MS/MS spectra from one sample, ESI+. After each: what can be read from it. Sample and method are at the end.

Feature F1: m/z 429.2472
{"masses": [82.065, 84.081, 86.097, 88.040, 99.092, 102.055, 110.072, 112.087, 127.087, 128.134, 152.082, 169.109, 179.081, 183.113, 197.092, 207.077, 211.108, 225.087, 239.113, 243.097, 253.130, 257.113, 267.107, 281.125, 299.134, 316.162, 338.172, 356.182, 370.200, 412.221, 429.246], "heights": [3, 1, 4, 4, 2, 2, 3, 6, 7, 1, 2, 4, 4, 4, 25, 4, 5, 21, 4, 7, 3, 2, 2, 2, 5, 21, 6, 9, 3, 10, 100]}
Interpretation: Precursor loses NH3 to 412.221. Low-mass fragments fit 169.109 C7H13N4O+, 127.087 C6H11N2O+, 112.087 C5H10N3+. Elutes at 118 s.

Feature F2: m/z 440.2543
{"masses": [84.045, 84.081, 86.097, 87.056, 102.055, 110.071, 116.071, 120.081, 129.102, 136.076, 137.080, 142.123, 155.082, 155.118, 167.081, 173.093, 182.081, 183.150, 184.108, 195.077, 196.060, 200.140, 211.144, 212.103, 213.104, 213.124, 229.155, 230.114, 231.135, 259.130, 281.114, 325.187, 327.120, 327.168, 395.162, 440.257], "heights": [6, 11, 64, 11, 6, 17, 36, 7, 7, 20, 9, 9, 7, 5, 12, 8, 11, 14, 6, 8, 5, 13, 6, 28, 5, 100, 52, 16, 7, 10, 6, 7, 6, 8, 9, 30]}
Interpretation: Candidate ion formulas, none certain: C25H34N3O4+ (90% of fragment height). The first would be C25H33N3O4 as [M+H]+. If C25H34N3O4+: peaks explained: 229.155 C11H21N2O3+, 213.124 C10H17N2O3+, 212.103 C9H14N3O3+, 136.076 C8H10NO+, 116.071 C5H10NO2+, 86.097 C5H12N+. Elutes at 123 s.

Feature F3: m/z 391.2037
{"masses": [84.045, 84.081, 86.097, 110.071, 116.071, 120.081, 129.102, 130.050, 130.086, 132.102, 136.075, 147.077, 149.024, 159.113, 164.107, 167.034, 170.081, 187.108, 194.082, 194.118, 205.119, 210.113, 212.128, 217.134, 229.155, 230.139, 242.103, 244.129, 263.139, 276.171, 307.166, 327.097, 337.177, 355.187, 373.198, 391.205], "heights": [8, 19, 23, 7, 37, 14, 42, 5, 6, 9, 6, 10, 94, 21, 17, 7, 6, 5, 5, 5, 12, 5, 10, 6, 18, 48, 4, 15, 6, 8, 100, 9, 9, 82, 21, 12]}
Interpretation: Low-mass fragments fit 129.102 C6H13N2O+, 116.071 C5H10NO2+, 86.097 C5H12N+. Often a marker: 86.097 (leucine or isoleucine immonium); isomers are possible. Elutes at 121 s.

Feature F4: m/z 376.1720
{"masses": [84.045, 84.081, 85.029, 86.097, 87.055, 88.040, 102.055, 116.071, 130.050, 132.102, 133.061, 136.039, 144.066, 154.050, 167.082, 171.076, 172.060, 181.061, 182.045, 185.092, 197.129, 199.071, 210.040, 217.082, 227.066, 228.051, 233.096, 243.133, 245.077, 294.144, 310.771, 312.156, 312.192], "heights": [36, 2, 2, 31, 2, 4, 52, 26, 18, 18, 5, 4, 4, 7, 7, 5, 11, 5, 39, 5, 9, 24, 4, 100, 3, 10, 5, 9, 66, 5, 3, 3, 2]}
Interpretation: Main product ions: 245.077 C9H13N2O6+, 217.082 C8H13N2O5+, 182.045 C8H8NO4+, 102.055 C4H8NO2+, 86.097 C5H12N+, 84.045 C4H6NO+. Tentatively Asp-Glu-Leu, CC(C)CC(NC(=O)C(CCC(=O)O)NC(=O)C(N)CC(=O)O)C(=O)O or a related isomer (C15H25N3O8, [M+H]+). Confidence 0.51. Elutes at 118 s.
Chance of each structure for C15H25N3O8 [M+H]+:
Asp-Glu-Ile, CCC(C)C(NC(=O)C(CCC(=O)O)NC(=O)C(N)CC(=O)O)C(=O)O 0.09
Asp-Glu-Leu, CC(C)CC(NC(=O)C(CCC(=O)O)NC(=O)C(N)CC(=O)O)C(=O)O 0.08
not listed 0.83

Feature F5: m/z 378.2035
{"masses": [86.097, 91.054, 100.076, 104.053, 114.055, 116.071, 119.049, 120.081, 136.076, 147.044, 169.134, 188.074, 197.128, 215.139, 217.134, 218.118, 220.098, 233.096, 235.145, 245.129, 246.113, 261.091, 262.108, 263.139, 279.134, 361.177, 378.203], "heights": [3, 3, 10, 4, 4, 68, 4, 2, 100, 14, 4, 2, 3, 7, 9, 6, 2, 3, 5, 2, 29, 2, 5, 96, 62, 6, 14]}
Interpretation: Assigned ions: 279.134 C14H19N2O4+, 263.139 C14H19N2O3+, 136.076 C8H10NO+, 116.071 C5H10NO2+. Tentatively Val-Tyr-Pro, CC(C)C(N)C(=O)NC(Cc1ccc(O)cc1)C(=O)N1CCCC1C(=O)O or a related isomer (C19H27N3O5, [M+H]+). Confidence 0.52. Elutes at 123 s.
Chance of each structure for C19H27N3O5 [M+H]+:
Val-Tyr-Pro, CC(C)C(N)C(=O)NC(Cc1ccc(O)cc1)C(=O)N1CCCC1C(=O)O 0.13
NCCCCC(=O)NC(Cc1ccc(O)cc1)C(=O)N1CCCC1C(=O)O (in silico) 0.11
Tyr-Val-Pro, CC(C)C(NC(=O)C(N)Cc1ccc(O)cc1)C(=O)N1CCCC1C(=O)O 0.07
not listed 0.69

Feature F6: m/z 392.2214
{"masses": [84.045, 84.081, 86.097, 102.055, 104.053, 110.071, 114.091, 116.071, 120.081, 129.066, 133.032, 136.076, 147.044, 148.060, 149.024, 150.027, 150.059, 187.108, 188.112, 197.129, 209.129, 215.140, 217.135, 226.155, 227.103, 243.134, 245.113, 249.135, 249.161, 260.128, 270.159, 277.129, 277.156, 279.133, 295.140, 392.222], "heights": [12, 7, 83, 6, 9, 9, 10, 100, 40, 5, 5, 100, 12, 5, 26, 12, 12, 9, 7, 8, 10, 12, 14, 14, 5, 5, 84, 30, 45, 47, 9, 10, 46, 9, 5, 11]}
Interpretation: Candidate ion formulas, none certain: C17H34N3O5S+ (83% of fragment height). Low-mass fragments fit 136.076 C8H10NO+, 116.071 C5H10NO2+, 86.097 C5H12N+. Often a marker: 136.076 (tyrosine immonium), 86.097 (leucine or isoleucine immonium); isomers are possible. Elutes at 125 s.

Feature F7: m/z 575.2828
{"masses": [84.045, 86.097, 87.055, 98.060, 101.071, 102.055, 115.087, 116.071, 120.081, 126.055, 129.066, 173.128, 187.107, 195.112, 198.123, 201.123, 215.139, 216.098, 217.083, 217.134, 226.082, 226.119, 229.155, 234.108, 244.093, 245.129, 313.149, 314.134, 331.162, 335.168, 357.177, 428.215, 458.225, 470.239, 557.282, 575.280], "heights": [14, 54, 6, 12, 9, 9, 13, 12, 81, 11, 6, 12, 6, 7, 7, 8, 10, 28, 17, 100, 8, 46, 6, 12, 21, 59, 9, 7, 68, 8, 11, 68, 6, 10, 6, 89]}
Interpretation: Main product ions: 428.215 C18H30N5O7+, 331.162 C13H23N4O6+, 217.134 C13H17N2O+, 120.081 C8H10N+. [M+H]+ of C27H38N6O8; probably NC(=O)CCC(NC(=O)C1CCCN1C(=O)C1CCCN1C(=O)C(N)Cc1ccccc1)C(=O)NC(CO)C(=O)O or a near isomer. Confidence 0.77. Elutes at 126 s.
Chance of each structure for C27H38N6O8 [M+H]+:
NC(=O)CCC(NC(=O)C1CCCN1C(=O)C1CCCN1C(=O)C(N)Cc1ccccc1)C(=O)NC(CO)C(=O)O 0.77
not listed 0.23

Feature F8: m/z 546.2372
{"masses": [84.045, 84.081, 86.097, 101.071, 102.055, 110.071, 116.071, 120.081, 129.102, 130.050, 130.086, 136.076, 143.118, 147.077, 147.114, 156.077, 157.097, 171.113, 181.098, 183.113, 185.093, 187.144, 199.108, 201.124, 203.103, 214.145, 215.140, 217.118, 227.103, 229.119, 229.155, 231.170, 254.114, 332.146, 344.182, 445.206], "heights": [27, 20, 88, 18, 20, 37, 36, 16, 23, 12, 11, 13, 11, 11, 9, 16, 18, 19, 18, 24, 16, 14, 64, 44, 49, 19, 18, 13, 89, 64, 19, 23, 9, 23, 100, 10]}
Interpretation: Low-mass fragments fit 116.071 C5H10NO2+, 110.071 C5H8N3+, 86.097 C5H12N+. Often a marker: 110.071 (histidine immonium), 86.097 (leucine or isoleucine immonium); isomers are possible. Elutes at 121 s.

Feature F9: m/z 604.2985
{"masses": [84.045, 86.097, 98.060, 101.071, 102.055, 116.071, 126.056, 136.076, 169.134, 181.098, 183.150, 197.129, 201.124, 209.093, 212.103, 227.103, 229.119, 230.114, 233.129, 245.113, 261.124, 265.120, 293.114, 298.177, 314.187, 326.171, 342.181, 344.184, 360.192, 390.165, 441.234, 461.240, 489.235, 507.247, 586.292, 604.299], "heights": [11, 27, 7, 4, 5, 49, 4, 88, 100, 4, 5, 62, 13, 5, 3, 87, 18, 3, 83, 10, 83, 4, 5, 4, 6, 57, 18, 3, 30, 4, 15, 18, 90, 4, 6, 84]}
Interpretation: Assigned ions: 489.235 C24H33N4O7+, 227.103 C10H15N2O4+, 169.134 C9H17N2O+, 136.076 C8H10NO+. [M+H]+ of C29H41N5O9; probably beta-casochemotide-1, CC(C)C(NC(=O)C1CCCN1C(=O)C(N)Cc1ccc(O)cc1)C(=O)NC(CCC(=O)O)C(=O)N1CCCC1C(=O)O or a near isomer. Likely class: Polypeptides. Confidence 0.79. Elutes at 126 s.
Chance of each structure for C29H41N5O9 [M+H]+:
beta-casochemotide-1, CC(C)C(NC(=O)C1CCCN1C(=O)C(N)Cc1ccc(O)cc1)C(=O)NC(CCC(=O)O)C(=O)N1CCCC1C(=O)O 0.79
not listed 0.21

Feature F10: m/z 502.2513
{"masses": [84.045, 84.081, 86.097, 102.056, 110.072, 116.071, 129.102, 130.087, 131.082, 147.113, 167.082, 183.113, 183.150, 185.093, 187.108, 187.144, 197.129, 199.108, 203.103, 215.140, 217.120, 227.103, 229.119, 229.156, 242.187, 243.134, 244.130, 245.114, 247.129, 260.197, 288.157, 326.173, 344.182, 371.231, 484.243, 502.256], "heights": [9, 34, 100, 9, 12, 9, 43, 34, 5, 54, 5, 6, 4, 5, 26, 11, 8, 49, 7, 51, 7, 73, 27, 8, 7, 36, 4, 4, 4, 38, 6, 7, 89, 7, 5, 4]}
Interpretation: Best ion formula, uncertain: C21H36N5O9+. This spectrum alone may not be enough to confirm it. Confidence 0.71. Elutes at 120 s.

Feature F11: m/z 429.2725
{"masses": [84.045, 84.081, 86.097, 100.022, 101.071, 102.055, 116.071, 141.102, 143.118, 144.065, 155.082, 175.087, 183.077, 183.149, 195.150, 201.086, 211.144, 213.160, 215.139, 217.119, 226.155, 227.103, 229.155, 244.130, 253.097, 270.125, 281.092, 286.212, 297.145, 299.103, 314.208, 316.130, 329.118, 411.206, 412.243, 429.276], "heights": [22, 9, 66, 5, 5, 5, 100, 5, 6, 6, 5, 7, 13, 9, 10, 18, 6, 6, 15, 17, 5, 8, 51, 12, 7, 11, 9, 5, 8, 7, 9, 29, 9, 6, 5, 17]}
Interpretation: Ion C20H37N4O6+, likely [M+H]+ of C20H36N4O6; structure open. This scan alone may not settle the call. Confidence 0.74. Elutes at 126 s.

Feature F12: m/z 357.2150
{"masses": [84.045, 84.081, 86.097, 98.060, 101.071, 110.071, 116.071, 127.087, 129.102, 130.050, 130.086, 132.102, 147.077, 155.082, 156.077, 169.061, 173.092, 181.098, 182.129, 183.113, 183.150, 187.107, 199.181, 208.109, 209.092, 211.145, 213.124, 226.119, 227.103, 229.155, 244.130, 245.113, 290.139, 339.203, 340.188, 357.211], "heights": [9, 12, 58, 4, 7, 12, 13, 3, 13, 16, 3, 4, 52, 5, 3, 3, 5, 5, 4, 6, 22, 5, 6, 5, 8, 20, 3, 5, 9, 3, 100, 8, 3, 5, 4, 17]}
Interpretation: Fragments: 244.130 C10H18N3O4+, 183.150 C10H19N2O+, 147.077 C5H11N2O3+, 86.097 C5H12N+. Tentatively Ile-Pro-Gln, CCC(C)C(N)C(=O)N1CCCC1C(=O)NC(CCC(N)=O)C(=O)O or a related isomer (C16H28N4O5, [M+H]+). Confidence 0.50. Elutes at 119 s.
Chance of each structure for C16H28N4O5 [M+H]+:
Ile-Pro-Gln, CCC(C)C(N)C(=O)N1CCCC1C(=O)NC(CCC(N)=O)C(=O)O 0.12
Leu-Pro-Gln, CC(C)CC(N)C(=O)N1CCCC1C(=O)NC(CCC(N)=O)C(=O)O 0.12
not listed 0.76

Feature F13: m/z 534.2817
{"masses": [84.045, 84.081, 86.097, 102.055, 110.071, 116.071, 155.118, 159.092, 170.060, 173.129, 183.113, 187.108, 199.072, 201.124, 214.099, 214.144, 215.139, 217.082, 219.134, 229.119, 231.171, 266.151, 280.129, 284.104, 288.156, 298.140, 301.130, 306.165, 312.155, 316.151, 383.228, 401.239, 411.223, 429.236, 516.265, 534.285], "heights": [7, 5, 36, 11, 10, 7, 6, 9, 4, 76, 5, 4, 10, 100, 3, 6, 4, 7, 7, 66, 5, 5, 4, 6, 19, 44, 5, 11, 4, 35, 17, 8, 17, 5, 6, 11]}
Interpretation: Candidate ion formulas, none certain: C27H40N3O8+ (92% of fragment height). Low-mass fragments fit 173.129 C8H17N2O2+, 102.055 C4H8NO2+, 86.097 C5H12N+. Often a marker: 86.097 (leucine or isoleucine immonium); isomers are possible. Elutes at 120 s.

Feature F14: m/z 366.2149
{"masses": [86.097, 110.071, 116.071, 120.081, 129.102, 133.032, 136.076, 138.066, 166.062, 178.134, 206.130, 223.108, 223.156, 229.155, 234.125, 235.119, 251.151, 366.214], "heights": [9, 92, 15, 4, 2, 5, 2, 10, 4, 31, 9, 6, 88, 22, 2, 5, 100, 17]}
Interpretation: Fragment formulas: 251.151 C12H19N4O2+, 223.156 C11H19N4O+, 110.071 C5H8N3+. Tentatively CC(C)CC(NC(=O)C(N)Cc1cnc[nH]1)C(=O)N1CCCC1C(=O)O or a related isomer (C17H27N5O4, [M+H]+). Likely class: Carboxylic acids and derivatives. Confidence 0.52. Elutes at 118 s.
Chance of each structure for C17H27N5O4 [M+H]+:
CC(C)CC(NC(=O)C(N)Cc1cnc[nH]1)C(=O)N1CCCC1C(=O)O 0.26
CCC(C)C(NC(=O)C(N)Cc1cnc[nH]1)C(=O)N1CCCC1C(=O)O 0.16
not listed 0.58

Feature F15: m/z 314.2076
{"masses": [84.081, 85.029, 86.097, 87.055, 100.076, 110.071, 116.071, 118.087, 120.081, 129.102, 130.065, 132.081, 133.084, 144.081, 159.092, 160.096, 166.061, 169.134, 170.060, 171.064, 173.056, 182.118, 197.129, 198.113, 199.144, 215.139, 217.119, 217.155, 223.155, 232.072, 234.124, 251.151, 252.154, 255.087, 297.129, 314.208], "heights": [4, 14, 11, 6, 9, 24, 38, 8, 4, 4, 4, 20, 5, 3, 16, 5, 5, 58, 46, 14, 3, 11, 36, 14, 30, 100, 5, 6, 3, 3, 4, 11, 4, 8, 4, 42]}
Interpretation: Assigned ions: 215.139 C10H19N2O3+, 199.144 C10H19N2O2+, 197.129 C10H17N2O2+, 170.060 C11H8NO+, 169.134 C9H17N2O+, 116.071 C5H10NO2+. Best ion formula, uncertain: C15H28N3O4+. Likely class: Carboxylic acids and derivatives. Confidence 0.65. Elutes at 121 s.
Chance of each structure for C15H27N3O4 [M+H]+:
Val-Pro-Val, CC(C)C(N)C(=O)N1CCCC1C(=O)NC(C(=O)O)C(C)C 0.16
Pro-Val-Val, CC(C)C(NC(=O)C(NC(=O)C1CCCN1)C(C)C)C(=O)O 0.13
not listed 0.71

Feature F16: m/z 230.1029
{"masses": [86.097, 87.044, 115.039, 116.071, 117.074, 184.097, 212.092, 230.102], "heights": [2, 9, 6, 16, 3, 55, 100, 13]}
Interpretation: Fragments: 212.092 C10H14NO4+, 184.097 C9H14NO3+, 116.071 C5H10NO2+, 115.039 C5H7O3+, 87.044 C4H7O2+. Likely 1-(4-carboxybutanoyl)pyrrolidine-2-carboxylic acid, O=C(O)CCCC(=O)N1CCCC1C(=O)O (C10H15NO5, [M+H]+). Confidence 0.72. Elutes at 123 s.
Chance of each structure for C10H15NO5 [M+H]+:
1-(4-carboxybutanoyl)pyrrolidine-2-carboxylic acid, O=C(O)CCCC(=O)N1CCCC1C(=O)O 0.72
1-[(3R)-3-carboxybutanoyl]pyrrolidine-2-carboxylic acid, CC(CC(=O)N1CCCC1C(=O)O)C(=O)O 0.03
not listed 0.25

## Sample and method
Species: Mus musculus
Mass spectrometer: Q Exactive
Material: feces
Project: IHCair BSH mouse fecal QE
